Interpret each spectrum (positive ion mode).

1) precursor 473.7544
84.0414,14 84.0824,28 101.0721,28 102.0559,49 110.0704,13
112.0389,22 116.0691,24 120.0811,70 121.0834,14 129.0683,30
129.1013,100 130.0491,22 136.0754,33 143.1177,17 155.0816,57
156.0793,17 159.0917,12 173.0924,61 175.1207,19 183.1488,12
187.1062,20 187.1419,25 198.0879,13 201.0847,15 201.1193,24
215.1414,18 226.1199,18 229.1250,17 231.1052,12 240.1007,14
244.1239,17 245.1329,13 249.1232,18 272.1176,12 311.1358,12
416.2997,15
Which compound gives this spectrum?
Low-mass fragments fit 159.0917 C10H11N2+, 130.0491 C5H8NO3+, 112.0389 C5H6NO2+, 102.0559 C4H8NO2+. No formula scored well. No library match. Elutes at 4.0 min.

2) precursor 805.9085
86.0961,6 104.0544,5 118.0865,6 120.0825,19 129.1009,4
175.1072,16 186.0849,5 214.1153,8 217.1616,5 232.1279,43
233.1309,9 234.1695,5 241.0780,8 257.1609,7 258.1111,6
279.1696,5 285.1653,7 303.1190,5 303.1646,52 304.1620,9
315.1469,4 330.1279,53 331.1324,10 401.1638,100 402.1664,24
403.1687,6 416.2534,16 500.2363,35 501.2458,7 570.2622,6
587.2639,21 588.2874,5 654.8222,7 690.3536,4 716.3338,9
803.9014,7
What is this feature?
Low-mass fragments fit 118.0865 C5H12NO2+, 86.0961 C5H12N+. No formula scored well. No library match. Elutes at 5.0 min.

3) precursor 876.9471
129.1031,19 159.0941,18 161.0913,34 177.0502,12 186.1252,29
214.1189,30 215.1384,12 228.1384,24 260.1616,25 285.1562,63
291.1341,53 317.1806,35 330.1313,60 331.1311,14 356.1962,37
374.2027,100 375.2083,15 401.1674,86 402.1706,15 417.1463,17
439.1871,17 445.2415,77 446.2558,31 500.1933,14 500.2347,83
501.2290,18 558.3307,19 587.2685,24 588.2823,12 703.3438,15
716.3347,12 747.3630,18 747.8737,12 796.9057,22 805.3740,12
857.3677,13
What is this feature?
Low-mass fragments fit 161.0913 C6H13N2O3+. No formula scored well. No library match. Elutes at 4.9 min.

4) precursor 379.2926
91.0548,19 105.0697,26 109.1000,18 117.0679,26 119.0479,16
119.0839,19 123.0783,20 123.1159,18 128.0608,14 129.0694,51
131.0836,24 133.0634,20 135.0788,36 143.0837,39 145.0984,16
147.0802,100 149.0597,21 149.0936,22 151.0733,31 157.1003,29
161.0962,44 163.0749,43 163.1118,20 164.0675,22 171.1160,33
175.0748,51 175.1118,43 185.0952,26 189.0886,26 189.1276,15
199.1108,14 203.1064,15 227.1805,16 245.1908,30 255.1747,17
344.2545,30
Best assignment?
Neutral losses: H2O + NH3 to 344.2545. Low-mass fragments fit 129.0694 C10H9+, 105.0697 C8H9+, 91.0548 C7H7+. Often a marker: 91.0548 (benzyl or tropylium); isomers are possible. Formula candidates: C22H39N2O3+ 0.40. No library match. Elutes at 5.3 min.

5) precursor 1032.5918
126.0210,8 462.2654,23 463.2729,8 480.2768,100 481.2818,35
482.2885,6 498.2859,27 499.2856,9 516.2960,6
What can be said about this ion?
The ion is C52H91N2O14S2+. What was isolated is the M+1 isotope of that ion. Confidence 0.98. Elutes at 4.3 min.

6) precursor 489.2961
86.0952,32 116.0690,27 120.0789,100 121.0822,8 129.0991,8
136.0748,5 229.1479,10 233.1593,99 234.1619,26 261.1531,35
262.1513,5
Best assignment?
Ion formula probably C27H41N2O6+. Elutes at 4.6 min.

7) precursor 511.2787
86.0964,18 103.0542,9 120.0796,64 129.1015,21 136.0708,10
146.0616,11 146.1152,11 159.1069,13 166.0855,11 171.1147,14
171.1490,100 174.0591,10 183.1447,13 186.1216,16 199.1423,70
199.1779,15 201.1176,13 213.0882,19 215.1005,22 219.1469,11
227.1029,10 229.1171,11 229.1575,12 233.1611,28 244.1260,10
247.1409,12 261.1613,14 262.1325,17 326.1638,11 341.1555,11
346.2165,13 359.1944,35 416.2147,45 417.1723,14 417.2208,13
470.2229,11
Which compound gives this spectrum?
Low-mass fragments fit 103.0542 C8H7+, 86.0964 C5H12N+. Often a marker: 86.0964 (leucine or isoleucine immonium); isomers are possible. No formula scored well. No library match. Elutes at 4.2 min.

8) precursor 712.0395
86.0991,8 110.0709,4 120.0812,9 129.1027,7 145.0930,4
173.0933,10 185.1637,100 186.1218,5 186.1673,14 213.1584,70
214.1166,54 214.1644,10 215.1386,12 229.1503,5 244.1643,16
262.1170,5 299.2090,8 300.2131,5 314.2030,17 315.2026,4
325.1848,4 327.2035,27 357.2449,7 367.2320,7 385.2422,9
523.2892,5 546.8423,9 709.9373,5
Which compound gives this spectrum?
No formula scored well. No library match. Elutes at 4.5 min.

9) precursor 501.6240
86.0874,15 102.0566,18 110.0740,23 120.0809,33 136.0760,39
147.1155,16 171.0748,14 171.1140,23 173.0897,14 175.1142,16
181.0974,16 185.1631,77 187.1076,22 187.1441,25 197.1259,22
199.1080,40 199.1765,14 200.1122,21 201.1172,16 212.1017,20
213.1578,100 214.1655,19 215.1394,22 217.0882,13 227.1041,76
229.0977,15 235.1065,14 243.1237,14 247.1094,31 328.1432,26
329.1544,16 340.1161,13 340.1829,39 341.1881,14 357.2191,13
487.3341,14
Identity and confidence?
Low-mass fragments fit 136.0760 C8H10NO+. Often a marker: 136.0760 (tyrosine immonium); isomers are possible. No formula scored well. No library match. Elutes at 4.1 min.

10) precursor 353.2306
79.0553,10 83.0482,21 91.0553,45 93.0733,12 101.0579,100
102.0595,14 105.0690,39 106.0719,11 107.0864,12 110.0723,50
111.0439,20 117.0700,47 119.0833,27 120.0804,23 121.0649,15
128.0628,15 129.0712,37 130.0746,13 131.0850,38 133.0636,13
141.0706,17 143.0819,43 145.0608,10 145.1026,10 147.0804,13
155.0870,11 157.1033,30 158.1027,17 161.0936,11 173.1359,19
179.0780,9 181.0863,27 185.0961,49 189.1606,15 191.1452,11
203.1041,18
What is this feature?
Low-mass fragments fit 145.0608 C5H9N2O3+, 141.0706 C11H9+, 131.0850 C10H11+, 117.0700 C9H9+, 107.0864 C8H11+. No formula scored well. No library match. Elutes at 4.4 min.

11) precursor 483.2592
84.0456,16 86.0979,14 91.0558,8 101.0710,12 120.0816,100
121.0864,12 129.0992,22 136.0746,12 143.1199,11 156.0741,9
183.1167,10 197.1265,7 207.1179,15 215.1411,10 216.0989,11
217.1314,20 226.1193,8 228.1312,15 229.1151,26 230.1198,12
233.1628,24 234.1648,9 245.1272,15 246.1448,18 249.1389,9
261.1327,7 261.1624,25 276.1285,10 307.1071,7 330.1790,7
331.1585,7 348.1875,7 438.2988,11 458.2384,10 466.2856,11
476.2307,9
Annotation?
Low-mass fragments fit 101.0710 C4H9N2O+. No formula scored well. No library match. Elutes at 4.1 min.

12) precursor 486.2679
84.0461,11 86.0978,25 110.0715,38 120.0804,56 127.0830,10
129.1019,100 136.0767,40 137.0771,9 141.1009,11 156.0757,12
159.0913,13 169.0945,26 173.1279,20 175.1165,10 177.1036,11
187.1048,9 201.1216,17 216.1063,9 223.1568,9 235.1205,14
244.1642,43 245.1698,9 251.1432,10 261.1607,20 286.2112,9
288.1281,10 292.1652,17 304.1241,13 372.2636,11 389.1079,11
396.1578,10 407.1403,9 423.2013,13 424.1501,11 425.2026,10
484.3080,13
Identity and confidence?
Low-mass fragments fit 159.0913 C10H11N2+, 136.0767 C8H10NO+. Often a marker: 136.0767 (tyrosine immonium); isomers are possible. No formula scored well. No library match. Elutes at 4.4 min.

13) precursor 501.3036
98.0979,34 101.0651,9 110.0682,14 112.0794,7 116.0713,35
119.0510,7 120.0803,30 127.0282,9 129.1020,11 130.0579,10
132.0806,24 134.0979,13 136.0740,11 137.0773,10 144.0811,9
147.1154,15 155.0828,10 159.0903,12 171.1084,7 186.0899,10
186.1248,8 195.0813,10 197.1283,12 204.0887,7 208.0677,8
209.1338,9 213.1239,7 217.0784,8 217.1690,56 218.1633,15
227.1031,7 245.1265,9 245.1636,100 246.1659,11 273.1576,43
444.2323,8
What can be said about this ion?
Low-mass fragments fit 144.0811 C10H10N+, 132.0806 C9H10N+, 116.0713 C5H10NO2+. No formula scored well. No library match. Elutes at 4.5 min.

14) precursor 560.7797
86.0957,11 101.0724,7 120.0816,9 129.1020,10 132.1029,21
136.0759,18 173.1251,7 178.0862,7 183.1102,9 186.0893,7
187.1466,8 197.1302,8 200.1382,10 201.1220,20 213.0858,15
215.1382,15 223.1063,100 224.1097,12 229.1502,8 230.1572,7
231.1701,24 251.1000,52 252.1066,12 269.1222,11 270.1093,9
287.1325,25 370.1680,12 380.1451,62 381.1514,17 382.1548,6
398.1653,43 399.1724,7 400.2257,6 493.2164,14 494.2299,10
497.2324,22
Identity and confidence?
Low-mass fragments fit 132.1029 C6H14NO2+, 86.0957 C5H12N+. No formula scored well. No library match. Elutes at 4.0 min.

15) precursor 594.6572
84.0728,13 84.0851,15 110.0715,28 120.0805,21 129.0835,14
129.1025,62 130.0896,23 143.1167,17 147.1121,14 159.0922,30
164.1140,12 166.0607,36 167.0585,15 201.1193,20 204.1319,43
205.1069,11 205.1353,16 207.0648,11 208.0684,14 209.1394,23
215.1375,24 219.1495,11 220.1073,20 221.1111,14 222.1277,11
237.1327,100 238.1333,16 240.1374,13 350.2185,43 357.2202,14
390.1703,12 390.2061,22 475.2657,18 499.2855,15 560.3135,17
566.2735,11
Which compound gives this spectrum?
Low-mass fragments fit 147.1121 C6H15N2O2+. No formula scored well. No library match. Elutes at 4.4 min.

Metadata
Source: Mus musculus
Mass spectrometer: maXis
This injection: treatment: gavage of Glycocholic acid; health: healthy; extract: methanol-water (7:3); method: C18 reverse phase, ESI positive, maXis Impact HD; material: caecum; background: antibiotic treated (ampicillin, vancomycin, neomycin, metronidazole)
Dataset: Antibiotic Mice All Tissue
Tags: Antibiotics, Bile Acids, Mice tissue
Accession: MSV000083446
